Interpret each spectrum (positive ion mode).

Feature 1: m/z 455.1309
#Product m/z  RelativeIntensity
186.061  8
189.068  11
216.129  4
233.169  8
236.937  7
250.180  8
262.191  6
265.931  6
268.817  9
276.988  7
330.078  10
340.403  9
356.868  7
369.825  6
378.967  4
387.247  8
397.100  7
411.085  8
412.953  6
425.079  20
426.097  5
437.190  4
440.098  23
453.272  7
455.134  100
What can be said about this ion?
Best ion formula, uncertain: C22H24NaO9+. A better scan would help confirm this. RT = 330 s

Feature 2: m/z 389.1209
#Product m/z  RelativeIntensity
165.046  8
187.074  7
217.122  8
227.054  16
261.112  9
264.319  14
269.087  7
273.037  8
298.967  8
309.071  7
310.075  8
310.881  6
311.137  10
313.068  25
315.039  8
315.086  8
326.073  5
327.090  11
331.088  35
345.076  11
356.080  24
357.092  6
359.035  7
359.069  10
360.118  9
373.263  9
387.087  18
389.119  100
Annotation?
Composition C20H21O8+; not identified further. A better scan would help confirm this. RT = 337 s

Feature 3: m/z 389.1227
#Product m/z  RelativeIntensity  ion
117.026  2
118.034  2
151.077  2
191.116  2
211.071  2
218.057  1
244.038  2
285.076  2  C16H13O5+
288.060  2
295.053  2
302.047  1
313.067  4  C17H13O6+
314.070  1
316.058  2
319.895  1
328.097  3
331.079  16  C17H15O7+
332.078  3
341.066  3  C18H13O7+
355.085  4
356.087  15
357.081  3
359.075  6  C18H15O8+
359.442  2
360.075  2
374.096  3
387.207  2
389.121  100  C20H21O8+ (precursor)
Annotation?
[M+H]+ of C20H20O8; a weak lead is Artemetin, COc1ccc(-c2oc3cc(OC)c(OC)c(O)c3c(=O)c2OC)cc1OC or something close to it. Class: Flavonoids. (p = 0.56). RT = 321 s.
Structure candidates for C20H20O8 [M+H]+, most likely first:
- Artemetin, COc1ccc(-c2oc3cc(OC)c(OC)c(O)c3c(=O)c2OC)cc1OC 7%
- 7-Hydroxy-3,5,6,3',4'-pentamethoxyflavone, COc1ccc(-c2oc3cc(O)c(OC)c(OC)c3c(=O)c2OC)cc1OC 4%
- 8-C-Methylquercetagetin 3,6,7,4'-tetramethyl ether, COc1ccc(-c2oc3c(C)c(OC)c(OC)c(O)c3c(=O)c2OC)cc1O 4%
- 8-C-Methylquercetagetin 3,6,7,3'-tetramethyl ether, COc1cc(-c2oc3c(C)c(OC)c(OC)c(O)c3c(=O)c2OC)ccc1O 3%
- something else 82%

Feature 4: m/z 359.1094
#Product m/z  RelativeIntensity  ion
133.030  2
162.065  3
200.077  2
202.102  2
211.029  2
217.911  2
227.093  2
237.053  3  C15H9O3+
239.069  2  C15H11O3+
239.730  3
241.047  2  C14H9O4+
271.054  3
271.090  2
286.045  2
288.134  2
298.082  12
303.085  2  C16H15O6+
305.155  2
324.399  2
326.077  12
327.071  3
330.050  3
343.078  12  C18H15O7+
344.086  8
345.081  2
346.060  2
352.947  2
359.110  100  C19H19O7+ (precursor)
Annotation?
Best ion formula, uncertain: C19H19O7+. Class: Flavonoids. (p = 0.68). RT = 334 s.
Structure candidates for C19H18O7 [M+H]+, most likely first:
- COc1cc(OC)c2c(=O)c(O)c(-c3ccc(OC)c(OC)c3)oc2c1 25%
- something else 75%

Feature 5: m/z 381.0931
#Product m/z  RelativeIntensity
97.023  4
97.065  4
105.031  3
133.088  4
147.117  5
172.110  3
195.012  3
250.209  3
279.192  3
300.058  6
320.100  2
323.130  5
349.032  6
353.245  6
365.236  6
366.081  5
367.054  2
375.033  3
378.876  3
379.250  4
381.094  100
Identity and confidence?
Best ion formula, uncertain: C19H18NaO7+. A better scan would help confirm this. RT = 336 s

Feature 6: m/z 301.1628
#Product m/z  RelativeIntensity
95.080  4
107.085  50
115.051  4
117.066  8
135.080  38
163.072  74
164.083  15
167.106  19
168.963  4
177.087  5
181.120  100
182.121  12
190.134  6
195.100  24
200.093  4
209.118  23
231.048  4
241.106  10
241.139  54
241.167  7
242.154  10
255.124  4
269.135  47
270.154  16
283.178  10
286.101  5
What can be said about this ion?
Best ion formula, uncertain: C15H25O6+. Another ion of the same compound would help confirm this. Much of the strong signal is not assigned to this ion. RT = 339 s

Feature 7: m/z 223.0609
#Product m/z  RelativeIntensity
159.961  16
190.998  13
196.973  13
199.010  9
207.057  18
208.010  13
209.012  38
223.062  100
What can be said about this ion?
Reads as iron adduct ion (FeC7H19O4+). A better scan would help confirm this. (p = 0.76). RT = 324 s

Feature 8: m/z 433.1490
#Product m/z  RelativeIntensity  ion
182.026  2
183.025  1
220.036  2
251.091  2  C13H15O5+
298.050  2
314.082  2
315.049  2  C16H11O7+
324.017  2
339.061  2
343.075  3
345.053  4
347.084  2
357.057  2
357.099  3  C19H17O7+
359.088  2
360.087  4
367.204  2
371.070  2
373.054  3
375.100  2
385.096  4
387.065  2
388.074  2
403.100  27  C20H19O9+
404.103  13
418.121  9
426.081  2
433.149  100  C22H25O9+ (precursor)
Best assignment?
Likely formula C22H24O9 ([M+H]+, ion C22H25O9+). Class: Flavonoids. (p = 0.81). RT = 331 s

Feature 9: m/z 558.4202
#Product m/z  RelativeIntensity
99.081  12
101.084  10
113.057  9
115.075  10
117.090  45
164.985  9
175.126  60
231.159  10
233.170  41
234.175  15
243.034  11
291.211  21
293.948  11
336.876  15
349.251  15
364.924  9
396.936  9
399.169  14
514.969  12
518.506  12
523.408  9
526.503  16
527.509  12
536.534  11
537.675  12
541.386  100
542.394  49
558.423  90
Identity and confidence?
Best ion formula, uncertain: C27H60NO10+. Another ion of the same compound would help confirm this. RT = 322 s

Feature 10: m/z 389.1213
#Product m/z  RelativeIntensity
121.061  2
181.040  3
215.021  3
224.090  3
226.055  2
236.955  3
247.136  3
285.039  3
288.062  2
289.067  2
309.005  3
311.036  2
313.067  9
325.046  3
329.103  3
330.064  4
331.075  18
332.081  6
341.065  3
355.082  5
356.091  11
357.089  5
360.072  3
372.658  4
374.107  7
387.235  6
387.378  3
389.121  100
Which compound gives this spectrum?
Composition C20H21O8+; not identified further. A better scan would help confirm this. RT = 323 s

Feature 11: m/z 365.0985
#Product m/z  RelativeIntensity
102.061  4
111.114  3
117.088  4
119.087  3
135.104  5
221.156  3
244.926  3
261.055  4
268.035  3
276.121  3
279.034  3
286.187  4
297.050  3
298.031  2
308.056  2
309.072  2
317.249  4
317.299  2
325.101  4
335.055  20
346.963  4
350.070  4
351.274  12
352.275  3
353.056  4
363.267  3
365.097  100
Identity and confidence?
Composition C19H18NaO6+; not identified further. A better scan would help confirm this. RT = 319 s

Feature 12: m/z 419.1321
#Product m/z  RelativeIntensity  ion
140.043  2
217.046  2
262.079  3
285.040  3  C15H9O6+
300.066  2
303.045  4
328.059  4
331.043  5  C16H11O8+
341.068  3
343.085  6
345.056  3  C17H13O8+
346.065  7
358.715  2
361.091  7  C18H17O8+
362.100  3
371.074  6  C19H15O8+
373.090  2  C19H17O8+
375.069  2  C18H15O9+
386.099  5
387.025  2
389.084  37  C19H17O9+
389.136  4
390.083  8
391.088  3
404.107  12
405.112  3
417.290  3
419.133  100  C21H23O9+ (precursor)
What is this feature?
[M+H]+ of C21H22O9; a weak lead is 7-Hydroxy-3,3',4',5,6,8-hexamethoxyflavone, COc1ccc(-c2oc3c(OC)c(O)c(OC)c(OC)c3c(=O)c2OC)cc1OC or something close to it. Class: Flavonoids. (p = 0.52). RT = 341 s.
Structure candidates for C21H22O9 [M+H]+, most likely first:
- COc1ccc(-c2oc3c(OC)c(OC)c(OC)c(O)c3c(=O)c2OC)cc1OC 30%
- Natsudaidain, COc1ccc(-c2oc3c(OC)c(OC)c(OC)c(OC)c3c(=O)c2O)cc1OC 7%
- 7-Hydroxy-3,3',4',5,6,8-hexamethoxyflavone, COc1ccc(-c2oc3c(OC)c(O)c(OC)c(OC)c3c(=O)c2OC)cc1OC 5%
- Gardenin A, COc1cc(-c2cc(=O)c3c(O)c(OC)c(OC)c(OC)c3o2)cc(OC)c1OC 3%
- something else 55%

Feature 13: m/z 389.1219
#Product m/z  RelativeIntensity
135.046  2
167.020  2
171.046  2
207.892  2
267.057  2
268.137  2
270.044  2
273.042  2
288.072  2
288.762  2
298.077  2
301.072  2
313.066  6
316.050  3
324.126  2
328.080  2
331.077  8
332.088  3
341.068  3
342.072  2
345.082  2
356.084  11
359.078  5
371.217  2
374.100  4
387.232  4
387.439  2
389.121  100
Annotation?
Likely formula C20H20O8 ([M+H]+, ion C20H21O8+). RT = 322 s

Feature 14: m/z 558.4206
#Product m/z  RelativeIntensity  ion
99.079  13  C6H11O+
113.057  7
117.090  53  C6H13O2+
173.105  5
175.101  6
175.131  59  C9H19O3+
195.019  8
233.173  43  C12H25O4+
233.208  6
251.179  8  C19H23+
291.216  18  C15H31O5+
325.119  8
349.255  10
354.157  7
355.975  6
382.926  7
399.218  7
405.069  6
407.280  5
408.313  6
411.094  7
445.182  6
486.971  5
489.894  5
526.985  6
541.395  55  C27H57O10+
542.396  18
558.418  100  C27H60NO10+ (precursor)
Best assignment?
[M+NH4]+ of C27H56O10; a weak lead is PPG (9), CC(O)COC(C)COC(C)COC(C)COC(C)COC(C)COC(C)COC(C)COC(C)CO or something close to it. (p = 0.54). RT = 321 s.
Structure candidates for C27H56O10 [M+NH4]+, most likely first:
- PPG (9), CC(O)COC(C)COC(C)COC(C)COC(C)COC(C)COC(C)COC(C)COC(C)CO 46%
- something else 54%

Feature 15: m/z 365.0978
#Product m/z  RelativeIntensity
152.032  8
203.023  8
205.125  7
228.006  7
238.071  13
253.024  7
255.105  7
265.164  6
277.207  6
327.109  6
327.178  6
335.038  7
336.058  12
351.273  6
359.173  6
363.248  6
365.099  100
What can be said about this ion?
Best ion formula, uncertain: C19H18NaO6+. A better scan would help confirm this. RT = 320 s

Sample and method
Sample origin: Citrus sinensis
MS platform: maXis 4G
Material: leaf
Extract: ethanol (100%)
Title: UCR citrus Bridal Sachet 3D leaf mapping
